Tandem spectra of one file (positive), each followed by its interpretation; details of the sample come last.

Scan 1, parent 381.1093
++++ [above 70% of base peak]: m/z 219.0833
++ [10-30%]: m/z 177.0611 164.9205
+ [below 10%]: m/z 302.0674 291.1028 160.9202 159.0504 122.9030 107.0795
Candidate ion formulas, none certain: C15H22N2NaO6S+ (score 0.12, explains 66%). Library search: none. Retention time: 13 s.

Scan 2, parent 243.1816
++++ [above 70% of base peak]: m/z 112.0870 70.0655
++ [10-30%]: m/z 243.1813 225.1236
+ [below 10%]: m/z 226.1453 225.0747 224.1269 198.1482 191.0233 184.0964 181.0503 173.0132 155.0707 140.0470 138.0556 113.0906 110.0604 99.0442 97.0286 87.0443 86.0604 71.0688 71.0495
Low-mass fragments fit 112.0870 C5H10N3+, 70.0655 C4H8N+. Possible markers: 70.0655 (proline immonium). Candidate ion formulas, none certain: C11H23N4O2+ (score 0.36, explains 57%). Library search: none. Retention time: 27 s.

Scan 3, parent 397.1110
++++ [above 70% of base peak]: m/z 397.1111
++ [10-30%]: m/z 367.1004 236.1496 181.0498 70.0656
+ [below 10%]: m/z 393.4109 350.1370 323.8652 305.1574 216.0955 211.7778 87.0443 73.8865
Precursor loses CH2O to 367.1004. Low-mass fragments fit 87.0443 C4H7O2+, 70.0656 C4H8N+. Possible markers: 70.0656 (proline immonium). No formula scored well. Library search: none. Retention time: 35 s.

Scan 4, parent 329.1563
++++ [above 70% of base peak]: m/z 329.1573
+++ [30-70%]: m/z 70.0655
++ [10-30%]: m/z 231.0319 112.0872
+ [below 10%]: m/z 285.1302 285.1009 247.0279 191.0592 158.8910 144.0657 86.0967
Low-mass fragments fit 112.0872 C5H10N3+, 86.0967 C5H12N+, 70.0655 C4H8N+. Possible markers: 70.0655 (proline immonium). No formula scored well. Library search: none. Retention time: 35 s.

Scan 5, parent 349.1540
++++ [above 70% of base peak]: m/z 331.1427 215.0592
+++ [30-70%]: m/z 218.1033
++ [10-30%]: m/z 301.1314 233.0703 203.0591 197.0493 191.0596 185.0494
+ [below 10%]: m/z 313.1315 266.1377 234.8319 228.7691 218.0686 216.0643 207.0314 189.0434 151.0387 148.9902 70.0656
Reads as metal adduct ion. Confidence 0.55. Retention time: 37 s.

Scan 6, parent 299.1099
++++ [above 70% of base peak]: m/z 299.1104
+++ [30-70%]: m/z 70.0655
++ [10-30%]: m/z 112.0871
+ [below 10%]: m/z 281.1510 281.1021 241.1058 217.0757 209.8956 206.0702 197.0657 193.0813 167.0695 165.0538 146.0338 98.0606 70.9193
Low-mass fragments fit 112.0871 C5H10N3+, 98.0606 C5H8NO+, 70.0655 C4H8N+. Possible markers: 70.0655 (proline immonium). Candidate ion formulas, none certain: C10H15N6O5+ (score 0.18, explains 60%). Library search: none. Retention time: 48 s.

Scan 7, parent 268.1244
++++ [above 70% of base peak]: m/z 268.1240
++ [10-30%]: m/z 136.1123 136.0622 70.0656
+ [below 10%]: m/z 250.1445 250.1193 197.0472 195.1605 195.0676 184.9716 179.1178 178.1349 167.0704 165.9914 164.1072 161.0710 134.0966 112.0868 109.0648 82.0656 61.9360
Low-mass fragments fit 136.0622 C5H6N5+, 112.0868 C5H10N3+. Possible markers: 136.0622 (protonated adenine). No formula scored well. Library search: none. Retention time: 57 s.

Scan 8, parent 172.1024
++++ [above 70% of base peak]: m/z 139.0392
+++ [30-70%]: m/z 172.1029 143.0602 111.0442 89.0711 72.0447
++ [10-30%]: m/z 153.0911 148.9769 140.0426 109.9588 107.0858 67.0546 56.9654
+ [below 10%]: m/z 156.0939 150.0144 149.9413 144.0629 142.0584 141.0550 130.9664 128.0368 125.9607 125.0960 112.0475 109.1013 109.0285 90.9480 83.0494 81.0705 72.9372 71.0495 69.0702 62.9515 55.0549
No formula scored well. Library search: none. Retention time: 99 s.

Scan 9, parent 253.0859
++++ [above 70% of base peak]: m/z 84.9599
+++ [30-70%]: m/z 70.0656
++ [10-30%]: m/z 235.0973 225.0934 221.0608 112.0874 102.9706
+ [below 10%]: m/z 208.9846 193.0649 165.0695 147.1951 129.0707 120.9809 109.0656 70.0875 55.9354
Precursor loses CH4O to 221.0608. Low-mass fragments fit 112.0874 C5H10N3+, 70.0656 C4H8N+. Possible markers: 70.0656 (proline immonium). No formula scored well. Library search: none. Retention time: 104 s.

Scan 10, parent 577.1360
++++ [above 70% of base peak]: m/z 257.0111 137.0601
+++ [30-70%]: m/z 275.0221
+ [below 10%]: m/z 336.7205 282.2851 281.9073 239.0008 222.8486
Low-mass fragments fit 137.0601 C8H9O2+. Candidate ion formulas, none certain: C27H29O12S+ (score 0.09, explains 74%). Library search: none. Retention time: 109 s.

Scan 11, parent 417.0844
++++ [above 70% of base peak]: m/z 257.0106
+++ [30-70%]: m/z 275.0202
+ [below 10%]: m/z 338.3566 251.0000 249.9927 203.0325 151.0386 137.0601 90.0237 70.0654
Low-mass fragments fit 137.0601 C8H9O2+. Candidate ion formulas, none certain: C20H18ClN2O6+ (score 0.13, explains 87%). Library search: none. Retention time: 111 s.

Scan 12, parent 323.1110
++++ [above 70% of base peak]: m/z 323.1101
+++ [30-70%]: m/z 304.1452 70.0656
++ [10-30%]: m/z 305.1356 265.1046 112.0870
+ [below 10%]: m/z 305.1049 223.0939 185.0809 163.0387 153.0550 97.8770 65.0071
Low-mass fragments fit 153.0550 C8H9O3+, 112.0870 C5H10N3+, 70.0656 C4H8N+. Possible markers: 70.0656 (proline immonium). No formula scored well. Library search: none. Retention time: 114 s.

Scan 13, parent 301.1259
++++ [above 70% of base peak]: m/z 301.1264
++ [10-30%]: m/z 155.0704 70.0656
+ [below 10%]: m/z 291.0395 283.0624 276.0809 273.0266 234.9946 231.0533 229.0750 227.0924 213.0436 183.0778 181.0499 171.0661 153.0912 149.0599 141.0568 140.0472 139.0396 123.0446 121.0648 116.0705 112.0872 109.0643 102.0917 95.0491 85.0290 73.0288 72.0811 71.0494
Low-mass fragments fit 123.0446 C7H7O2+, 121.0648 C8H9O+, 116.0705 C5H10NO2+, 112.0872 C5H10N3+, 102.0917 C5H12NO+, 95.0491 C6H7O+, 85.0290 C4H5O2+, 73.0288 C3H5O2+, 72.0811 C4H10N+, 71.0494 C4H7O+, 70.0656 C4H8N+. Possible markers: 70.0656 (proline immonium). No formula scored well. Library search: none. Retention time: 135 s.

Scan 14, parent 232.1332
++++ [above 70% of base peak]: m/z 232.1335 [C14H18NO2+ precursor]
++ [10-30%]: m/z 173.1180 117.0701 [C9H9+]
+ [below 10%]: m/z 217.1104 [C13H15NO2+•] 216.1009 215.1083 213.1283 191.1065 [C12H15O2+] 187.1126 [C13H15O+] 187.0755 [C12H11O2+] 186.1489 177.0911 [C11H13O2+] 175.1118 [C12H15O+] 175.0972 175.0756 [C11H11O2+] 173.0958 [C12H13O+] 172.1332 171.1167 [C13H15+] 168.1388 161.0969 [C11H13O+] 159.0800 [C11H11O+] 145.1015 [C11H13+] 145.0650 [C10H9O+] 137.0600 [C8H9O2+] 135.0808 [C9H11O+] 123.0804 [C8H11O+] 111.0807 [C7H11O+] 97.0651 [C6H9O+] 96.0812 [C6H10N+] 86.1029 83.0856 [C6H11+] 79.0543 [C6H7+] 74.0602 [C3H8NO+] 73.0286 [C3H5O2+] 70.0655 [C4H8N+] 55.0548 [C4H7+]
Best ion formula, uncertain: C14H18NO2+. Confidence 0.86. Retention time: 138 s.

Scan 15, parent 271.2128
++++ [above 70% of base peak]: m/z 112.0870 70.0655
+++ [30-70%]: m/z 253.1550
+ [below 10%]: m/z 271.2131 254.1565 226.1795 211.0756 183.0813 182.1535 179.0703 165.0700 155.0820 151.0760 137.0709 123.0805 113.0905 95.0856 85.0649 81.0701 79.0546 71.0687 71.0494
Low-mass fragments fit 112.0870 C5H10N3+, 70.0655 C4H8N+. Possible markers: 70.0655 (proline immonium). No formula scored well. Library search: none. Retention time: 142 s.

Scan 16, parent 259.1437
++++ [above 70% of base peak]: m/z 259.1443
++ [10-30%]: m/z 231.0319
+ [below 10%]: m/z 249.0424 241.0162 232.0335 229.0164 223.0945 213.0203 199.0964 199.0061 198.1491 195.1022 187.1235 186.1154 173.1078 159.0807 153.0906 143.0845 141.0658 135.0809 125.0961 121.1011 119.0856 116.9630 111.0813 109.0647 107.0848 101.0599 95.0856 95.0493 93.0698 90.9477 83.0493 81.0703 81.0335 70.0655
Low-mass fragments fit 173.1078 C11H13N2+, 141.0658 C6H9N2O2+, 101.0599 C5H9O2+, 95.0856 C7H11+, 70.0655 C4H8N+. No formula scored well. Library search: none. Retention time: 144 s.

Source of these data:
Mass spectrometer: Q Exactive
Method: C18 RP-UHPLC Q Exactive positive
Run type: blank
Dataset: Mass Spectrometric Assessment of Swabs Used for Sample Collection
Tags: Swab, metabolomics, GNPS, feces
Accession: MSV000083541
